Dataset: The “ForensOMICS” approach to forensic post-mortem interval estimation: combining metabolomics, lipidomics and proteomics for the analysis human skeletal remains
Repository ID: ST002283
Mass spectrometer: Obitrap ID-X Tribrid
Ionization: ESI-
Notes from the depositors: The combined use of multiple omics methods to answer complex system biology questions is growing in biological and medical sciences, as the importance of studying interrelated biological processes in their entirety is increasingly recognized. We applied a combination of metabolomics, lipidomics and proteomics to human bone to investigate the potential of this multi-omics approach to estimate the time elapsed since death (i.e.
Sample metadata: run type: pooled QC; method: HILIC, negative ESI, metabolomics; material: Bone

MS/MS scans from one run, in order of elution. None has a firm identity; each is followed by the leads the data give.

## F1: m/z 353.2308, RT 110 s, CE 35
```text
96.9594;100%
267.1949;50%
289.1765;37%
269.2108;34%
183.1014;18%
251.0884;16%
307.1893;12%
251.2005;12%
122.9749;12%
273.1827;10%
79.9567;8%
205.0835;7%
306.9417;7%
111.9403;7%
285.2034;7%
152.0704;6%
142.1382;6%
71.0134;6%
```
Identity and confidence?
No confident formula. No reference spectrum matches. The spectrum may be mixed.

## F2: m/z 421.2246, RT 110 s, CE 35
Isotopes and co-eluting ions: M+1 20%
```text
421.2246;100% [precursor]
80.9646;79% [HO3S-]
375.2727;24%
353.1974;17%
357.0120;11%
112.9849;8%
282.9934;8%
289.1768;3%
267.1957;3%
357.2610;3%
375.2044;3%
337.1992;2%
358.9915;2%
269.2090;2%
305.1887;2%
251.2001;2%
353.2240;2%
307.1876;2%
```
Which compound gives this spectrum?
Ion C20H37O7S-, likely [M-H]- of C20H38O7S; structure open. Confidence 0.83.
Chance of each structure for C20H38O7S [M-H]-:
Docusate, CCCCC(CC)COC(=O)CC(C(=O)OCC(CC)CCCC)S(=O)(=O)O (0.26)
1,4-dioctoxy-1,4-dioxobutane-2-sulfonic acid, CCCCCCCCOC(=O)CC(C(=O)OCCCCCCCC)S(=O)(=O)O (0.10)
2,3-bis(2-ethylhexyl)-2-sulfobutanedioic acid, CCCCC(CC)CC(C(=O)O)C(CC(CC)CCCC)(C(=O)O)S(=O)(=O)O (0.08)
none of these (0.56)

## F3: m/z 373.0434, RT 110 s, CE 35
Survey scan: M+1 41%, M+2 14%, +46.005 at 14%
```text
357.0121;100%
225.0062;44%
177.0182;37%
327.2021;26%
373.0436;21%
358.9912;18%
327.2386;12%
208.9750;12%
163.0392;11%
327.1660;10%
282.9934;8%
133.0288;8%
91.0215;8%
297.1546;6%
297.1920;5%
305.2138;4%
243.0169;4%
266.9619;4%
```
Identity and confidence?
Tentative formulas, best first: C16H13N4O3S2- (65% of fragment height). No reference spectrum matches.
